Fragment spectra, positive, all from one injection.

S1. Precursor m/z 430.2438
- 167.090 : 9
- 197.126 : 10
- 216.124 : 100 C10H18NO4+
- 217.128 : 20
- 219.115 : 10
- 229.148 : 8
- 242.136 : 10
- 257.071 : 10
- 261.093 : 10
- 271.077 : 11
- 273.063 : 9
- 284.095 : 12
- 286.157 : 11 C18H22O3+•
- 287.119 : 9
- 291.055 : 12
- 293.101 : 9
- 302.749 : 9
- 329.023 : 8
- 341.064 : 8
- 347.218 : 11
- 359.099 : 9
- 360.105 : 9
- 369.090 : 9
- 369.255 : 9
- 393.161 : 9
- 394.990 : 11
- 411.222 : 12
- 412.235 : 12
Call: [M+H]+ of C21H35NO8; best candidate, uncertain: COC(=O)CCC(=O)OCCN1C(C)(C)CC(OC(=O)CCC(=O)OC)CC1(C)C. A better scan would help confirm this. Estimated probability 0.57. Eluted at 3.3 min.
Ranked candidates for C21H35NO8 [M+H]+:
  COC(=O)CCC(=O)OCCN1C(C)(C)CC(OC(=O)CCC(=O)OC)CC1(C)C (57%)
  other (43%)

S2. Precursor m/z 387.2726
- 178.120 : 13 C9H17NNaO+
- 179.127 : 13 C7H16N4Na+
- 181.087 : 8
- 189.087 : 6
- 195.076 : 6
- 202.034 : 8
- 203.109 : 5
- 205.130 : 100 C10H18N2NaO+
- 205.206 : 8
- 206.018 : 6
- 206.130 : 12 C13H18O2+•
- 211.031 : 7
- 211.092 : 4
- 216.134 : 6
- 224.114 : 6
- 227.058 : 4
- 229.163 : 6 C8H22N4NaO2+
- 241.183 : 4
- 246.088 : 7
- 251.107 : 5
- 255.146 : 5 C14H20N2NaO+
- 257.014 : 7
- 265.112 : 6
- 281.200 : 4
- 307.088 : 5
- 325.134 : 6
- 356.174 : 6
- 367.148 : 4
Call: The ion is C20H36N4NaO2+. A better scan would help confirm this. Estimated probability 0.96. Eluted at 3.6 min.

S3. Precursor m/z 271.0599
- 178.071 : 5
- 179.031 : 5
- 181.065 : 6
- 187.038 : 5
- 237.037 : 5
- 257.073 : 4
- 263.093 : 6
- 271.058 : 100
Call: Tentative composition C15H11O5+. Eluted at 4.4 min.

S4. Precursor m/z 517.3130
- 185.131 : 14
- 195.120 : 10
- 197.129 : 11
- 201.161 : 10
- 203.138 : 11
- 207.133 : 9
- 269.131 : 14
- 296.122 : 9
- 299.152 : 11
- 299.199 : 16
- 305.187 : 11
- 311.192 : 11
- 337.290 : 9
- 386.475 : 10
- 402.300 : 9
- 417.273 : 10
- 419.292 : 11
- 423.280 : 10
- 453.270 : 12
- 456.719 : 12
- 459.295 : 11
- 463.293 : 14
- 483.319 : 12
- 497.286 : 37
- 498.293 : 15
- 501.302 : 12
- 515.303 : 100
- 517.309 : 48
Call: Tentative composition C30H45O7+. A better scan would help confirm this. Eluted at 4.4 min.

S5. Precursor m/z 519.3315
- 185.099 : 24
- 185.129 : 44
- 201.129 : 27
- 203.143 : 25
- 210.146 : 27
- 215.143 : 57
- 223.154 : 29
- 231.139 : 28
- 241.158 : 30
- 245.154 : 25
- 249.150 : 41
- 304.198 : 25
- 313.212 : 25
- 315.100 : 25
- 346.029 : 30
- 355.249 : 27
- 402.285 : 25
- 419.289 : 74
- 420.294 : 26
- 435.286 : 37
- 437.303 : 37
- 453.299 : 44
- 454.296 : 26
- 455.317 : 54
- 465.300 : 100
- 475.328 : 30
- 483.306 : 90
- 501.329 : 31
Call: Tentative composition C30H47O7+. Eluted at 4.5 min.

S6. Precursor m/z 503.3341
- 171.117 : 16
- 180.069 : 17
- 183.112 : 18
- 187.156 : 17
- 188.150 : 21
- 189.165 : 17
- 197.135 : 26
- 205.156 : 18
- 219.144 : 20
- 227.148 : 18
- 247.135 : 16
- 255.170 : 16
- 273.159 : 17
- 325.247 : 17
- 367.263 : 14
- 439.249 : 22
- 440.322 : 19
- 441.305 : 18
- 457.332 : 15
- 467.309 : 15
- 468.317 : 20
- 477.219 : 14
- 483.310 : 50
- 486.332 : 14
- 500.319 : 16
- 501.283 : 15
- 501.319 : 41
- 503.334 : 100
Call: Tentative composition C30H47O6+. A better scan would help confirm this. Some main peaks are unassigned, so the spectrum may be mixed. Eluted at 4.5 min.

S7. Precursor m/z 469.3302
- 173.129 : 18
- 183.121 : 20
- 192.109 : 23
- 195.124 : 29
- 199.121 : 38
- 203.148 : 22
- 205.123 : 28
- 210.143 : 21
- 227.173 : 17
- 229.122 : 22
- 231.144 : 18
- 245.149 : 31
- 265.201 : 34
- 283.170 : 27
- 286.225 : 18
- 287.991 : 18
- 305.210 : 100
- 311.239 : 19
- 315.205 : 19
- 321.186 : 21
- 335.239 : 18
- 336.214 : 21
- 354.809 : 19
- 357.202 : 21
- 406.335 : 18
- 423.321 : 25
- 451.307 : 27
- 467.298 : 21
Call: Tentative composition C30H45O4+. Some main peaks are unassigned, so the spectrum may be mixed. Eluted at 4.6 min.

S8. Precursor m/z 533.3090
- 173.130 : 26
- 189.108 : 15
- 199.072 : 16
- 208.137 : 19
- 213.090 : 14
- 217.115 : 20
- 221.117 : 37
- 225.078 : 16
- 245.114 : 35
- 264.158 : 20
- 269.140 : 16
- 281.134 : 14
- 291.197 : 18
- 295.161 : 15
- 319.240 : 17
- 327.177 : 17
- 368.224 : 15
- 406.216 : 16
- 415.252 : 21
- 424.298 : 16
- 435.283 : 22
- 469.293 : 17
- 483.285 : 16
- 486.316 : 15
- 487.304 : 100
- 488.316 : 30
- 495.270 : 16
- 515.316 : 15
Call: Tentative composition C30H45O8+. A better scan would help confirm this. Some main peaks are unassigned, so the spectrum may be mixed. Eluted at 4.7 min.

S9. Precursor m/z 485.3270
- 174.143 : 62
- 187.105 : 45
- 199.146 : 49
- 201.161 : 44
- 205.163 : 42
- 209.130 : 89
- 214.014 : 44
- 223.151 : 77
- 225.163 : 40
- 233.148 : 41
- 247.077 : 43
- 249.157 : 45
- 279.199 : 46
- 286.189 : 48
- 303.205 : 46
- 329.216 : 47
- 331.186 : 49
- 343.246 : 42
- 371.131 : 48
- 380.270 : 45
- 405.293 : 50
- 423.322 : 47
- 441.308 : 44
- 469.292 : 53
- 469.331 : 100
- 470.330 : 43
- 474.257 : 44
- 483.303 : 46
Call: Tentative composition C30H45O5+. A better scan would help confirm this. Some main peaks are unassigned, so the spectrum may be mixed. Eluted at 4.7 min.

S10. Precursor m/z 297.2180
- 178.119 : 17
- 180.125 : 8
- 195.148 : 100 C11H19N2O+
- 196.148 : 16
- 207.032 : 8
- 208.035 : 6
- 211.148 : 7
- 214.110 : 9
- 227.073 : 9
- 250.993 : 5
- 261.044 : 5
- 277.106 : 5
Call: Ion C16H29N2O3+, likely [M+H]+ of C16H28N2O3; structure open. A better scan would help confirm this. Estimated probability 0.74. Eluted at 4.7 min.

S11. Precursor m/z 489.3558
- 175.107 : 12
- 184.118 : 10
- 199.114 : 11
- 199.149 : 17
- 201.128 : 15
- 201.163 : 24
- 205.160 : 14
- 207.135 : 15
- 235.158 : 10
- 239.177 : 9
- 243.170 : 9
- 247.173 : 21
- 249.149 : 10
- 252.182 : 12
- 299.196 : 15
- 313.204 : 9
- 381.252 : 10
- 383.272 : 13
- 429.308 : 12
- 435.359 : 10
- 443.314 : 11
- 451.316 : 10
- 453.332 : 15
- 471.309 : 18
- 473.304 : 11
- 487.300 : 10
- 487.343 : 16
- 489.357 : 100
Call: Tentative composition C30H49O5+. Eluted at 4.8 min.

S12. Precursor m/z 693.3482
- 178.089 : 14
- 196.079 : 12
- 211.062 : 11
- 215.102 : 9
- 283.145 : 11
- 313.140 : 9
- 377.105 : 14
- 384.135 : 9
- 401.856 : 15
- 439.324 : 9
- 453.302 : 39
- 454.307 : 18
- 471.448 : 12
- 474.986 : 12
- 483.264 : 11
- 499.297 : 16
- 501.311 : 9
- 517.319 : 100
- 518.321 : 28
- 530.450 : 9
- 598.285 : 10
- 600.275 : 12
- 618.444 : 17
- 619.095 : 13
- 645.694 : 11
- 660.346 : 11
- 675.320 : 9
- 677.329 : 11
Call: The ion is C36H53O13+. A better scan would help confirm this. Eluted at 4.8 min.

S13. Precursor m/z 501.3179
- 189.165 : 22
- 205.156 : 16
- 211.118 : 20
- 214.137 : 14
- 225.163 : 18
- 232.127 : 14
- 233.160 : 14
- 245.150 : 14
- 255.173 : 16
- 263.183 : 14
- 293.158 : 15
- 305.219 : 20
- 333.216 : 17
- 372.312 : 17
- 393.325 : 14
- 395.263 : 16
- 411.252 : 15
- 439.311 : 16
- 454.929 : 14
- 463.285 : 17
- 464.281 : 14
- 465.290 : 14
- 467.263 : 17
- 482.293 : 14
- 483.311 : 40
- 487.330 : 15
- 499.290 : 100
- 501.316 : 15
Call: Tentative composition C30H45O6+. A better scan would help confirm this. Some main peaks are unassigned, so the spectrum may be mixed. Eluted at 4.8 min.

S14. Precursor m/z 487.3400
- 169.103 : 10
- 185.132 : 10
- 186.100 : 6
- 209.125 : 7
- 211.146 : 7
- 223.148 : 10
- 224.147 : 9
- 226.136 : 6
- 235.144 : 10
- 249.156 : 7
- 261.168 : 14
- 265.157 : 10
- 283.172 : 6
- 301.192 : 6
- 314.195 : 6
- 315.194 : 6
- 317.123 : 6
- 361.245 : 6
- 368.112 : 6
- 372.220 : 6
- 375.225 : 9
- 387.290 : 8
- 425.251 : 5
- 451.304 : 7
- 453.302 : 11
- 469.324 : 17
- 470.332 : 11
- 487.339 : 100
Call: Tentative composition C30H47O5+. Eluted at 4.8 min.

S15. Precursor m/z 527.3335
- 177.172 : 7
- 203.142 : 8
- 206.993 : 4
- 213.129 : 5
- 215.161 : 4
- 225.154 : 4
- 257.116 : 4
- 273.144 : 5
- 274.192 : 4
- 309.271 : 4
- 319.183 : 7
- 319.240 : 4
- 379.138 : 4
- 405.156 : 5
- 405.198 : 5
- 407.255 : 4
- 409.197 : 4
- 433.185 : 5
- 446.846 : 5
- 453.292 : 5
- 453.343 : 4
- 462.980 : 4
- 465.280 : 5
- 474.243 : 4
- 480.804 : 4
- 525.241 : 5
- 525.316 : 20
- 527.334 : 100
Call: Tentative composition C30H48NaO6+. A better scan would help confirm this. Eluted at 4.9 min.

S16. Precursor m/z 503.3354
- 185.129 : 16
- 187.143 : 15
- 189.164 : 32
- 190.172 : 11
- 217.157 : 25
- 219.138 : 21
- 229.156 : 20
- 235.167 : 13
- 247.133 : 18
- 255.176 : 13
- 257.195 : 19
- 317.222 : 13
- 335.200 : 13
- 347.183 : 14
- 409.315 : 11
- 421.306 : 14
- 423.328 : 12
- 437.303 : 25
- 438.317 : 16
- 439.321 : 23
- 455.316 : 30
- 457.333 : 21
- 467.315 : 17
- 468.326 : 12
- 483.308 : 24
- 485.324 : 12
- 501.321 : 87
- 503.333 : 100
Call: Precursor loses H2O to 485.324, 2 H2O to 467.315, CH2O2 + H2O to 439.321. Eluted at 4.9 min.

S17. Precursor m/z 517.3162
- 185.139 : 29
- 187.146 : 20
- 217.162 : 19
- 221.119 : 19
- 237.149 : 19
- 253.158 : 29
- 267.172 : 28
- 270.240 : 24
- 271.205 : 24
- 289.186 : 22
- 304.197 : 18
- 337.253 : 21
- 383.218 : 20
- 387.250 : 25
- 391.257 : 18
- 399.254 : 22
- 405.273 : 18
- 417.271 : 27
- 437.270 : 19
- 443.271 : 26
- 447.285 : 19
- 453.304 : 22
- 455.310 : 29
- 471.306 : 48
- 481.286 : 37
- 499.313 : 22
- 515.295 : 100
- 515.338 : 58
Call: Tentative composition C30H45O7+. A better scan would help confirm this. Some main peaks are unassigned, so the spectrum may be mixed. Eluted at 5.0 min.

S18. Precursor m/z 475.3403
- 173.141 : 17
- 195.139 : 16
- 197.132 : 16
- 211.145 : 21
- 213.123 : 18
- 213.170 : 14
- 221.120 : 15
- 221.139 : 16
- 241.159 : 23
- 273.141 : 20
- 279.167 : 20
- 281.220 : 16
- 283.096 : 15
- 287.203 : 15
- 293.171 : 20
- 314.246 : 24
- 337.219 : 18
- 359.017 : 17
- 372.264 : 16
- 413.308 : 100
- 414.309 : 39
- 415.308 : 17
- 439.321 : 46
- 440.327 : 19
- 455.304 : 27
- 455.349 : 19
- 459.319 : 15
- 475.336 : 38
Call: The ion is C29H47O5+. A better scan would help confirm this. Eluted at 5.0 min.

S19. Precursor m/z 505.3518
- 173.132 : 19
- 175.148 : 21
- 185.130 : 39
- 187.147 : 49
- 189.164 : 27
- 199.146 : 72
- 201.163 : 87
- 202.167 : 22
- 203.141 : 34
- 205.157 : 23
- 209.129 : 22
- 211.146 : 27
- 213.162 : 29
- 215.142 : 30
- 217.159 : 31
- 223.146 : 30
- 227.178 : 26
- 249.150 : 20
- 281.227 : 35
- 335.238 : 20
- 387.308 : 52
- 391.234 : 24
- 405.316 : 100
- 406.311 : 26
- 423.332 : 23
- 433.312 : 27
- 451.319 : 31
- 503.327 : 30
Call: The ion is C30H49O6+. A better scan would help confirm this. Eluted at 5.1 min.

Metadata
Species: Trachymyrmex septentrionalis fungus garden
MS platform: maXis
Study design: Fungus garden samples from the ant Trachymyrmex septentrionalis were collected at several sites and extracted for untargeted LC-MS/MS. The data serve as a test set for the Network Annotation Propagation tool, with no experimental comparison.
Method: C18 reversed phase, ESI, maXis Q-TOF
Extract: dichloromethane/methanol
Material: fungus garden
Study: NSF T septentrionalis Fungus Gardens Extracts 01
